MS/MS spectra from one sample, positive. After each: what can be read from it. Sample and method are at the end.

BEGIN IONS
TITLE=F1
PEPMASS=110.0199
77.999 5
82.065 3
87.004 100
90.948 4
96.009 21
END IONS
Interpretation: Likely magnesium adduct ion: MgC2H4N3O+. RT = 3.3 min

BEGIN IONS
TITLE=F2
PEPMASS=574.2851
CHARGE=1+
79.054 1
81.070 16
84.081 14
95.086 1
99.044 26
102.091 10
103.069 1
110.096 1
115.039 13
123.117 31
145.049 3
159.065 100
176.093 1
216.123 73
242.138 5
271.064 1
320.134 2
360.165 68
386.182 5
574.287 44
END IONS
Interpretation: Ion formula probably C27H44NO12+. RT = 2.9 min.
Assigned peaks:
81.070 = C6H9+
84.081 = C5H10N+
99.044 = C5H7O2+
102.091 = C5H12NO+
115.039 = C5H7O3+
123.117 = C9H15+
159.065 = C7H11O4+
216.123 = C10H18NO4+
242.138 = C12H20NO4+
360.165 = C16H26NO8+
386.182 = C18H28NO8+
574.287 = C27H44NO12+ (precursor)

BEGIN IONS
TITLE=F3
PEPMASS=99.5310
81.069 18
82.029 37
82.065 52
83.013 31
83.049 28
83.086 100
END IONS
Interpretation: Unassigned. RT = 3.7 min

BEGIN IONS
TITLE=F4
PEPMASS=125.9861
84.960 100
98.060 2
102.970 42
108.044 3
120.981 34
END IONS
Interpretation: Likely calcium adduct ion: CaC3H4NO2+. RT = 3.6 min

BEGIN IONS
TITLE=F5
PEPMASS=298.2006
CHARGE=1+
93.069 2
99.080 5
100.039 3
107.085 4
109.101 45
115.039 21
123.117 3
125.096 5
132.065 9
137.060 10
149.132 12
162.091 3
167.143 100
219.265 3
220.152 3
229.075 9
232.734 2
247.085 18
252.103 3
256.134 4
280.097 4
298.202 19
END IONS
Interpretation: Ion formula probably C16H28NO4+. RT = 3.2 min.
Assigned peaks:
99.080 = C6H11O+
109.101 = C8H13+
115.039 = C5H7O3+
125.096 = C8H13O+
132.065 = C5H10NO3+
137.060 = C8H9O2+
149.132 = C11H17+
167.143 = C11H19O+
298.202 = C16H28NO4+ (precursor)

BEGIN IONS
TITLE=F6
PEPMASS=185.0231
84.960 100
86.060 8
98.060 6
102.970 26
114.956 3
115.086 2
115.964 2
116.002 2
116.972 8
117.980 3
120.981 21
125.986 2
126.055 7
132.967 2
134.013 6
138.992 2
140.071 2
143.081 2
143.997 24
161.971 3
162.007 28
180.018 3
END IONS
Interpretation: Likely calcium adduct ion: CaC5H9N2O3+. RT = 3.6 min

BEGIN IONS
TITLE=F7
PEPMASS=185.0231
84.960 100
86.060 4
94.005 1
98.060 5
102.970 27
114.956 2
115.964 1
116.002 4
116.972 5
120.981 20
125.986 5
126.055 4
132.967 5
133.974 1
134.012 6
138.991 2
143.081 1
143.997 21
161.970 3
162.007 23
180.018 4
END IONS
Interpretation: Likely calcium adduct ion: CaC5H9N2O3+. RT = 3.0 min

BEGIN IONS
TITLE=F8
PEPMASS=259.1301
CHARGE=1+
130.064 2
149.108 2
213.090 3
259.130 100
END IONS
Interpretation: Ion formula probably C14H20NaO3+. Another ion of the same compound would help confirm this. RT = 3.0 min

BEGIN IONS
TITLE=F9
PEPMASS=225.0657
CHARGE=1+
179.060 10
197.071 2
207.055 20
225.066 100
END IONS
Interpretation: Likely phenazine-1-carboxylic acid, O=C(O)c1cccc2nc3ccccc3nc12 (C13H8N2O2, [M+H]+). Likely class: Diazanaphthalenes. RT = 3.3 min.
Ranked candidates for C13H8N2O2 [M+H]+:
phenazine-1-carboxylic acid, O=C(O)c1cccc2nc3ccccc3nc12 (90%)
other (10%)
Assigned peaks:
179.060 = C12H7N2+ (loss of CH2O2)
197.071 = C12H9N2O+ (loss of CO)
207.055 = C13H7N2O+ (loss of H2O)
225.066 = C13H9N2O2+ (precursor)

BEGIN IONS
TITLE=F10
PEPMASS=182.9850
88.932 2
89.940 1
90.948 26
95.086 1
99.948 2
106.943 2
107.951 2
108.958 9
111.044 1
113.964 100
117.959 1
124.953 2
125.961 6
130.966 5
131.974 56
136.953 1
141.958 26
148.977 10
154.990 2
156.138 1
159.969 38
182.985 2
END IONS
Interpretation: Likely inorganic or metal-containing ion. RT = 3.2 min

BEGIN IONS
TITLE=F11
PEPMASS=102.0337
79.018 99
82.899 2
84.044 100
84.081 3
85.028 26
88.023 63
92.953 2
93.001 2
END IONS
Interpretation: No confident match or formula. RT = 3.1 min

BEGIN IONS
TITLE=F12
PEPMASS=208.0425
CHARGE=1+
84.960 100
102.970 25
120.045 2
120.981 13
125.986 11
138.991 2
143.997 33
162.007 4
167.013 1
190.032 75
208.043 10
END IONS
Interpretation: Likely inorganic or metal-containing ion. RT = 3.3 min

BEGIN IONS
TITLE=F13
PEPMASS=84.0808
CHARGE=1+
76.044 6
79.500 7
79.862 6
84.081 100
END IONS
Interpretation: Composition C5H10N+; not identified further. A better scan would help confirm this. RT = 3.3 min

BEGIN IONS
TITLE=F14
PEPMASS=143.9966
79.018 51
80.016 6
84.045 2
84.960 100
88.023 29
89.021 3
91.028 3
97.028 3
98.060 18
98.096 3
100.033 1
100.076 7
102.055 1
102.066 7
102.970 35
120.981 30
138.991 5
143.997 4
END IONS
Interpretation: Likely calcium adduct ion: CaC3H6NO3+. RT = 2.9 min

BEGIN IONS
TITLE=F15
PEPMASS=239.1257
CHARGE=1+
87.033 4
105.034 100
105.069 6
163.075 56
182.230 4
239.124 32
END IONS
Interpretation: C11H20NaO4+; most likely C11H20O4 as [M+Na]+. No structure assigned. Another ion of the same compound would help confirm this. RT = 3.7 min.
Assigned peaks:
105.034 = C7H5O+
105.069 = C8H9+
239.124 = C11H20NaO4+ (precursor)

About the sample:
Organism or sample type: Homo sapiens
Mass spectrometer: Q Exactive
Method: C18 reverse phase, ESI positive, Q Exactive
Material: tooth powder
Clinical group: no disease reported
Extract: methanol-water (1:1)
Dataset: phase2 1000 teeth
